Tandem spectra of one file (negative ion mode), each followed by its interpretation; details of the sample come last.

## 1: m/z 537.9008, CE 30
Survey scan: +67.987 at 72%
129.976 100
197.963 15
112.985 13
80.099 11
Likely inorganic or metal-containing ion. Estimated probability 0.80. Observed at 15.7 min.

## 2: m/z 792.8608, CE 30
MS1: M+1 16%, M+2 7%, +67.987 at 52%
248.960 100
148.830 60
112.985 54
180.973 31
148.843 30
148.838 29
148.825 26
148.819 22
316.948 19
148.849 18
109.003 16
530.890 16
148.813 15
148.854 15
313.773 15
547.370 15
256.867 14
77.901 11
Probably not a sample metabolite as such: salt cluster ion, C12O12F18Na5-. Estimated probability 0.67. Observed at 15.7 min.

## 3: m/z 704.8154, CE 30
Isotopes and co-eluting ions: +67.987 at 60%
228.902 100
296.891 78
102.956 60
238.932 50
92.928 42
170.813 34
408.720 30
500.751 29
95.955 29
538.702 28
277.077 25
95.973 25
Probably not a sample metabolite as such: salt cluster ion, C9H9O18Cl2Na10-. A better scan would help confirm this. Estimated probability 0.90. Observed at 15.7 min.

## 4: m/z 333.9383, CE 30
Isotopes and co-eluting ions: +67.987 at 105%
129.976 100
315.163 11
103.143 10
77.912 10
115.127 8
Likely inorganic or metal-containing ion. A better scan would help confirm this. Estimated probability 0.78. Observed at 15.7 min.

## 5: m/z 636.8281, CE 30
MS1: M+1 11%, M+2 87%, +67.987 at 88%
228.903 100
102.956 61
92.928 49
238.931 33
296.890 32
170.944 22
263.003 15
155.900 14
Likely inorganic or metal-containing ion. Estimated probability 0.80. Observed at 15.6 min.

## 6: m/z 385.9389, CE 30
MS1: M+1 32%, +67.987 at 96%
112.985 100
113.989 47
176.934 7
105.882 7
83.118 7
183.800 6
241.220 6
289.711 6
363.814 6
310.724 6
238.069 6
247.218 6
Likely inorganic or metal-containing ion. A better scan would help confirm this. Estimated probability 0.78. Observed at 15.6 min.

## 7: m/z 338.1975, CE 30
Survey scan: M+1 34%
235.121 100 <C13H17NO3-•>
221.154 62 <C14H21O2->
234.779 14
110.088 14
Tentative composition C18H28NO5-. Estimated probability 0.52. Observed at 15.6 min.

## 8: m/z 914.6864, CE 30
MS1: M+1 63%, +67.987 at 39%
279.233 100 <C18H31O2->
367.358 38 <C24H47O2->
637.210 10
310.211 10
180.818 10
564.831 10
362.413 9
547.907 9
491.130 9
196.085 9
194.808 8
Likely the lipid PC 42:2 (C50H96NO8P, [M+HCOO]-). Estimated probability 0.80. Observed at 15.7 min.

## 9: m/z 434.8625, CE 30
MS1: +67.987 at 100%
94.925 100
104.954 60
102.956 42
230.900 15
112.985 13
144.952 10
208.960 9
Likely inorganic or metal-containing ion. Estimated probability 0.80. Observed at 15.7 min.

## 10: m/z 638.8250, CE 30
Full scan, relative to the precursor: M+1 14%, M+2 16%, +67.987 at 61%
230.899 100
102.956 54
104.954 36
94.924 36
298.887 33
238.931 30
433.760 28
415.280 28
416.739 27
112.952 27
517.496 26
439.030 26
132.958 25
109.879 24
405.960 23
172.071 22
Likely inorganic or metal-containing ion. Estimated probability 0.65. Observed at 15.7 min.

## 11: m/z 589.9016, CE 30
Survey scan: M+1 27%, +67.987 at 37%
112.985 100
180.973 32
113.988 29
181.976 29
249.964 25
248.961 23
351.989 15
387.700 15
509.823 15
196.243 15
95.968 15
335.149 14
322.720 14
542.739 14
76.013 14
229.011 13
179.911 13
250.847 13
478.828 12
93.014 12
Likely inorganic or metal-containing ion. Estimated probability 0.80. Observed at 15.7 min.

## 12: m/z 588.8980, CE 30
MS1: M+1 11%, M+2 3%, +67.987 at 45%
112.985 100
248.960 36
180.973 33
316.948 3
Likely inorganic or metal-containing ion. Estimated probability 0.80. Observed at 15.7 min.

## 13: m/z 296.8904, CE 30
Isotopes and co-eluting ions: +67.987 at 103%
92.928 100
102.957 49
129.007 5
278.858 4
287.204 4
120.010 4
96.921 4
Likely inorganic or metal-containing ion. Estimated probability 0.65. Observed at 15.7 min.

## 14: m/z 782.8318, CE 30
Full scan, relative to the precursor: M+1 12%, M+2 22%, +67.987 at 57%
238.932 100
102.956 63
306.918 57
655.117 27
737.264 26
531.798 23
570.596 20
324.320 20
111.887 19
Probably not a sample metabolite as such: salt cluster ion, C11H11O22ClNa11-. A better scan would help confirm this. Estimated probability 0.90. Observed at 15.7 min.

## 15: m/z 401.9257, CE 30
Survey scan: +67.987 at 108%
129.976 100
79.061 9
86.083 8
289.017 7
Likely inorganic or metal-containing ion. A better scan would help confirm this. Estimated probability 0.78. Observed at 15.6 min.

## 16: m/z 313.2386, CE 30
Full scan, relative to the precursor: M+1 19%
313.237 100 <C18H33O4- precursor>
75.008 61 <C2H3O3->
183.139 46 <C11H19O2->
255.233 43 <C16H31O2- (C2H2O2 lost)>
201.113 35 <C10H17O4->
295.227 24 <C18H31O3- (H2O lost)>
185.152 23
214.934 19
Likely the lipid FA 18:1;O2 (C18H34O4, [M-H]-). Estimated probability 0.75. Observed at 15.7 min.

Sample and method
Sample origin: Helicoverpa armigera
Instrument: Thermo Fusion Tribrid Orbitrap
Medium: artificial diet
Method: negative mode
Material: whole larvae
Treatment: artificial diet (control)
Time: early response (0.5-6 h)
Run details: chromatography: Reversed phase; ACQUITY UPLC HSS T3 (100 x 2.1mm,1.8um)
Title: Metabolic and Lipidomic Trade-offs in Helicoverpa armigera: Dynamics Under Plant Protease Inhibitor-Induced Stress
